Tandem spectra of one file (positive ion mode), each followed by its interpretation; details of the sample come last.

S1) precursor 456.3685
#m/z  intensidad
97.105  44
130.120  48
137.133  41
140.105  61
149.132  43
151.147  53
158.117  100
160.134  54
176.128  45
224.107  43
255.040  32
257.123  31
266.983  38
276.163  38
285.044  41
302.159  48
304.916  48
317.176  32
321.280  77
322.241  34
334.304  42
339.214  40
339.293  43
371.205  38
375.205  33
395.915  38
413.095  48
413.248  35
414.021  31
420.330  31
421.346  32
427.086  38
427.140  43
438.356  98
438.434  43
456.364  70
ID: Best ion formula, uncertain: C26H50NO5+. Much of the strong signal is not assigned to this ion. RT = 5.5 min

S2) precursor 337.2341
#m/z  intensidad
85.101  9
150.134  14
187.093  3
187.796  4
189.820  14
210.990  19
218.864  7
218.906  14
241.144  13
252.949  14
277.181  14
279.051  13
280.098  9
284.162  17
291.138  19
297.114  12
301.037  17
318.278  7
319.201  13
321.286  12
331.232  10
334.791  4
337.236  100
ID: Best ion formula, uncertain: C18H34NaO4+. Another ion of the same compound would help confirm this. Much of the strong signal is not assigned to this ion. RT = 5.5 min

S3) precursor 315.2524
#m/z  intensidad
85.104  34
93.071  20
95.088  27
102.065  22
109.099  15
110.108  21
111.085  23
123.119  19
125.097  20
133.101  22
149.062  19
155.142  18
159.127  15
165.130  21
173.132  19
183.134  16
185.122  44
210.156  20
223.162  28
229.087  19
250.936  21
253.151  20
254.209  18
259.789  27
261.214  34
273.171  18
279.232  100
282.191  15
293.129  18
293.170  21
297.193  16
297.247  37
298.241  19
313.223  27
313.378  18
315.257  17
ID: Best ion formula, uncertain: C18H35O4+. Much of the strong signal is not assigned to this ion. RT = 5.6 min

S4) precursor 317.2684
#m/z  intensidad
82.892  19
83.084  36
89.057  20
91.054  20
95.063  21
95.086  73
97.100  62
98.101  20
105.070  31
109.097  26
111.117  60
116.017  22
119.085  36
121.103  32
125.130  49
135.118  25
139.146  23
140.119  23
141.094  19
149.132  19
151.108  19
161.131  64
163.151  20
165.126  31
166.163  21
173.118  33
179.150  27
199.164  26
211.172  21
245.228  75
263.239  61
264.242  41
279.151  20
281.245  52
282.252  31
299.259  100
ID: C18H37O4+; most likely C18H36O4 as [M+H]+. No structure assigned. Much of the strong signal is not assigned to this ion. RT = 5.7 min

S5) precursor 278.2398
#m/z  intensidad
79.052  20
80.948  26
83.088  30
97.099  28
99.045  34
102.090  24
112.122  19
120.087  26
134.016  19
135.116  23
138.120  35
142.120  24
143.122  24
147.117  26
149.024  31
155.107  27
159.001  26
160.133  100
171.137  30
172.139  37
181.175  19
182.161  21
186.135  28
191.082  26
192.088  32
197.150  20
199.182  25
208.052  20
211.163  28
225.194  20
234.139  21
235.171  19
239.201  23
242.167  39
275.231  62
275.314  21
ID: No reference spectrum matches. No formula scored well. RT = 5.7 min

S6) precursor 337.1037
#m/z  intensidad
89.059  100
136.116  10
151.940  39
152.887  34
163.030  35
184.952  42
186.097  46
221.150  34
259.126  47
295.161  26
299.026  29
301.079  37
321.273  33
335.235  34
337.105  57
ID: Best ion formula, uncertain: C18H18NaO5+. Another ion of the same compound would help confirm this. Much of the strong signal is not assigned to this ion. RT = 5.7 min

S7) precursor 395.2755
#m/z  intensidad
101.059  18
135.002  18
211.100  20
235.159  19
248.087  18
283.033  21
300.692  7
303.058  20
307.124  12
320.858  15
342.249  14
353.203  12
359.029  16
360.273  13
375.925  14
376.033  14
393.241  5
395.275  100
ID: Best ion formula, uncertain: C21H40NaO5+. Another ion of the same compound would help confirm this. Much of the strong signal is not assigned to this ion. RT = 5.9 min

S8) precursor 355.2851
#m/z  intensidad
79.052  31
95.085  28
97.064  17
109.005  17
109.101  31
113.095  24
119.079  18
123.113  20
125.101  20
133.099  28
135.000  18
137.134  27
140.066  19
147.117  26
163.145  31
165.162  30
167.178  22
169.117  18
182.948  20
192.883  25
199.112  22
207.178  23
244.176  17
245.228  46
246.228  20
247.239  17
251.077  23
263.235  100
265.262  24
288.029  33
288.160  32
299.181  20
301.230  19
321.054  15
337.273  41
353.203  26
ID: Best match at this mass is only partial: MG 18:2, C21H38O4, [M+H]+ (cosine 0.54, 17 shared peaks). Ranked ion formulas (unconfirmed): C21H39O4+, score 0.88. Top candidate: [M+H]+ of C21H38O4. If C21H39O4+: peaks explained: 337.273 C21H37O3+, 263.235 C18H31O+, 245.228 C18H29+, 167.178 C12H23+, 165.162 C12H21+, 147.117 C11H15+, 137.134 C10H17+, 113.095 C7H13O+, 109.101 C8H13+, 97.064 C6H9O+, 95.085 C7H11+. Mass differences fit H2O to 337.273. RT = 5.9 min

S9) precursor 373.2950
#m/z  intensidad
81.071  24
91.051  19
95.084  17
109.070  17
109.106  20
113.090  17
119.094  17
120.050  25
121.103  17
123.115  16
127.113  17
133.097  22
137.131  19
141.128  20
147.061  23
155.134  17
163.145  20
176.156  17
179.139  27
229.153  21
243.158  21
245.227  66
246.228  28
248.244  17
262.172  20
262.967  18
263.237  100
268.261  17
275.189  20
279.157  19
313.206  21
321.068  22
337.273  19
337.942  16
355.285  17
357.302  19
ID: Tentatively the lipid MG 18:1;O (C21H40O5, [M+H]+). Much of the strong signal is not assigned to this ion. RT = 5.9 min

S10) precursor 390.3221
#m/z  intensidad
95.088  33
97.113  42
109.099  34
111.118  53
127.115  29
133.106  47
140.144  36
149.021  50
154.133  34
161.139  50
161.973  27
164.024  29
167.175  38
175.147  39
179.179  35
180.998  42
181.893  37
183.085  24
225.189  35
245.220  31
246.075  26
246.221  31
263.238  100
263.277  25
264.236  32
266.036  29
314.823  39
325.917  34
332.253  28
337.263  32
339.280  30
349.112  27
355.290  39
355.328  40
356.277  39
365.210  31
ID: Best ion formula, uncertain: C21H44NO5+. Another ion of the same compound would help confirm this. Much of the strong signal is not assigned to this ion. RT = 5.9 min

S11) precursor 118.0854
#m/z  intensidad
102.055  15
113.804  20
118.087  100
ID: Best ion formula, uncertain: C5H12NO2+. A better scan would help confirm this. RT = 6.0 min

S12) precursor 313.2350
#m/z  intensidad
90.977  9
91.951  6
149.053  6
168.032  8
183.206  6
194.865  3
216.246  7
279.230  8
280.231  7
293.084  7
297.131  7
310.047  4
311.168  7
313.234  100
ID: Best ion formula, uncertain: C16H34NaO4+. Another ion of the same compound would help confirm this. RT = 6.1 min

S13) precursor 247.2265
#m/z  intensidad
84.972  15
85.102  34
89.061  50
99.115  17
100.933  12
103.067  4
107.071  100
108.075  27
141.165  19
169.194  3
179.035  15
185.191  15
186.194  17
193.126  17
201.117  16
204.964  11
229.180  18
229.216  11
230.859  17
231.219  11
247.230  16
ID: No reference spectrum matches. Ranked ion formulas (unconfirmed): C14H31O3+, score 0.67. Top candidate: [M+H]+ of C14H30O3. If C14H31O3+: fragments: 229.216 C14H29O2+, 185.191 C12H25O+, 141.165 C10H21+, 107.071 C4H11O3+, 85.102 C6H13+. Mass differences fit H2O to 229.216. RT = 6.1 min

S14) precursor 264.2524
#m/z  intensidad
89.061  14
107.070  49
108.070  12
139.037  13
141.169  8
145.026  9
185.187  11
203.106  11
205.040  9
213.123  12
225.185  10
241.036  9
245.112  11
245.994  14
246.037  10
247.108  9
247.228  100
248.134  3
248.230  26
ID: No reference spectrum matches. No formula scored well. Low-mass fragments fit 107.070 C4H11O3+. RT = 6.1 min

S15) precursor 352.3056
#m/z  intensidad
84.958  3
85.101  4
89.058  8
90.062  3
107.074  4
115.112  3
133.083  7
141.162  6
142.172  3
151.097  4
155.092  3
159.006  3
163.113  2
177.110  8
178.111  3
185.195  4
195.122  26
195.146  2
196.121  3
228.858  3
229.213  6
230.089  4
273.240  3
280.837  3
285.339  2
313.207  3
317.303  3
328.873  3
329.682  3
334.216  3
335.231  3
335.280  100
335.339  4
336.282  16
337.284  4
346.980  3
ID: Best ion formula, uncertain: C18H42NO5+. RT = 6.1 min.
Peak assignments: 335.280 C18H39O5+ (loss of NH3) | 195.122 C8H19O5+
Ranked candidates for C18H38O5 [M+NH4]+: 2-[2-[2-(2-decoxyethoxy)ethoxy]ethoxy]ethanol, CCCCCCCCCCOCCOCCOCCOCCO (45%) | other (55%)

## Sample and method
Organism listed for the study: Homo sapiens
Instrument: maXis
Preparation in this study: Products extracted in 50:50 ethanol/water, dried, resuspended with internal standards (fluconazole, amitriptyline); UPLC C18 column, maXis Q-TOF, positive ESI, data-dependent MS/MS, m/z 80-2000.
Material: personal beauty product
Method: UPLC-Q-TOF maXis positive mode
Data set: Personal Beauty products used during T0 and T7-T9
